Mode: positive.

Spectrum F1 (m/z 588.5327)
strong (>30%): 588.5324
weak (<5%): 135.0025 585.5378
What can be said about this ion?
Ion formula C36H71NNaO3+; adduct and structure open. Another ion of the same compound would help confirm this. RT = 725 s

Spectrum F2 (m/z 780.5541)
strong (>30%): 146.9822 [C2H5NaO4P+] 575.5011 597.4860 598.4881 721.4833 780.5527 [C42H80NNaO8P+ (precursor)]
medium (5-30%): 86.0979 164.9924 [C2H7NaO5P+] 184.0721 576.5018 577.5129 599.4973 722.4829 [C39H72NaO8P+•] 723.4851
Best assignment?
Ion C42H80NNaO8P+, likely [M+Na]+ of C42H80NO8P; structure open. Estimated probability 0.74. RT = 735 s

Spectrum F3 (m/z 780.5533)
strong (>30%): 146.9815 [C2H5NaO4P+] 184.0727 597.4858 721.4772 [C39H71NaO8P+ (loss of C3H9N)] 780.5527 [C42H80NNaO8P+ (precursor)]
medium (5-30%): 86.0962 [C5H12N+] 389.3067 575.5052 576.5056 598.4897 599.4901 722.4820 723.4816
weak (<5%): 151.1479 164.9896 239.2371 263.2370 390.3066 465.2363 [C23H39NaO6P+] 466.2433 524.3130 724.4889
What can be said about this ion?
Tentatively the lipid PC 34:2 (C42H80NO8P, [M+Na]+). Estimated probability 0.59. RT = 786 s

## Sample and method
Source given for the study: food metagenome
Acquired on: maXis
Material: Pork_roast_shoulder_raw
Study: Qemistree Food data set with inputs
